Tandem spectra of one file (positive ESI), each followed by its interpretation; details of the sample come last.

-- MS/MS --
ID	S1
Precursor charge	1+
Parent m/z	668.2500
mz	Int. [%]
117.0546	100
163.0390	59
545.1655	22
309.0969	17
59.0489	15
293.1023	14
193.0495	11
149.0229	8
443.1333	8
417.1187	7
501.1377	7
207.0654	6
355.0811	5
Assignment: Small ions: 117.0546 C5H9O3+, 59.0489 C3H7O+. Retention time: 17.0 min.

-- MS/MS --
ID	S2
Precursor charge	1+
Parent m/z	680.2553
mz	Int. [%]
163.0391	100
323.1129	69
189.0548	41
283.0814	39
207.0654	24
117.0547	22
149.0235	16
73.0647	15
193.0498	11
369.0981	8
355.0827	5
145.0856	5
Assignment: Candidate ion formulas, none certain: C32H42NO15+, score 0.60. If C32H42NO15+: peaks explained: 323.1129 C16H19O7+, 283.0814 C13H15O7+, 207.0654 C11H11O4+, 193.0498 C10H9O4+, 189.0548 C11H9O3+, 163.0391 C9H7O3+, 149.0235 C8H5O3+, 145.0856 C7H13O3+, 117.0547 C5H9O3+, 73.0647 C4H9O+. Retention time: 18.1 min.

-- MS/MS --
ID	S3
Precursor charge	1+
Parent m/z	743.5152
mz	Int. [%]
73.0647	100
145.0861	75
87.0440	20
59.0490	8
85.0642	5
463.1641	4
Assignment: Small ions: 145.0861 C7H13O3+, 87.0440 C4H7O2+, 73.0647 C4H9O+, 59.0490 C3H7O+. Retention time: 19.0 min.

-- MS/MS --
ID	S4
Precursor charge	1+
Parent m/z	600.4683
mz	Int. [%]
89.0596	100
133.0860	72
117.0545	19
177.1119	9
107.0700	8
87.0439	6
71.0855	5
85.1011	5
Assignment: [M+NH4]+ of C30H62O10; probably Polidocanol, CCCCCCCCCCCCOCCOCCOCCOCCOCCOCCOCCOCCOCCO or a near isomer. Likely class: Organooxygen compounds. Estimated probability 0.84. Retention time: 19.1 min.
Fragment ions: 71.0855 C5H11+; 85.1011 C6H13+; 87.0439 C4H7O2+; 89.0596 C4H9O2+; 107.0700 C4H11O3+; 117.0545 C5H9O3+; 133.0860 C6H13O3+; 177.1119 C8H17O4+
Chance of each structure for C30H62O10 [M+NH4]+: Polidocanol, CCCCCCCCCCCCOCCOCCOCCOCCOCCOCCOCCOCCOCCO 0.84; something else 0.16

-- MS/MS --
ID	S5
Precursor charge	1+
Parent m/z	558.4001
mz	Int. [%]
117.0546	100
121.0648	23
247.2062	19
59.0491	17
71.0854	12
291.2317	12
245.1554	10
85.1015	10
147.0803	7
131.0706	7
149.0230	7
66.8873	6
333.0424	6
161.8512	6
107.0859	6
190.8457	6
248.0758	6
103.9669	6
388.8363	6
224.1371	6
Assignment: Candidate ion formulas, none certain: C30H56NO8+, score 0.74. If C30H56NO8+: fragments: 291.2317 C19H31O2+, 248.0758 C9H14NO7+, 247.2062 C17H27O+, 149.0230 C8H5O3+, 147.0803 C10H11O+, 131.0706 C6H11O3+, 121.0648 C8H9O+, 117.0546 C5H9O3+, 107.0859 C8H11+, 85.1015 C6H13+, 71.0854 C5H11+, 59.0491 C3H7O+. Retention time: 20.3 min.

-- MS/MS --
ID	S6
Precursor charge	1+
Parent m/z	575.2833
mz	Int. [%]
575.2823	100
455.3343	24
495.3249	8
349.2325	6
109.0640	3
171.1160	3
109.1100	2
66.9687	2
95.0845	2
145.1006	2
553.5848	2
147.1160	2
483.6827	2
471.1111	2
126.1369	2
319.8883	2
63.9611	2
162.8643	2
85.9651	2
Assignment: Losses from the precursor: SO3 to 495.3249. Small ions: 145.1006 C11H13+. Retention time: 21.2 min.

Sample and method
Source given for the study: environmental samples
Acquired on: Q Exactive
Study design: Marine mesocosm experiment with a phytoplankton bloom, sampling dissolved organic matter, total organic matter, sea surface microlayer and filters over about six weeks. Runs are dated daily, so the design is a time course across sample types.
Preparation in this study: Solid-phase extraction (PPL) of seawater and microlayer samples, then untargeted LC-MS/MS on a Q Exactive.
Setting: seaspray mesocosm
Extract: solid-phase extraction (PPL)
Material: dissolved organic matter
Data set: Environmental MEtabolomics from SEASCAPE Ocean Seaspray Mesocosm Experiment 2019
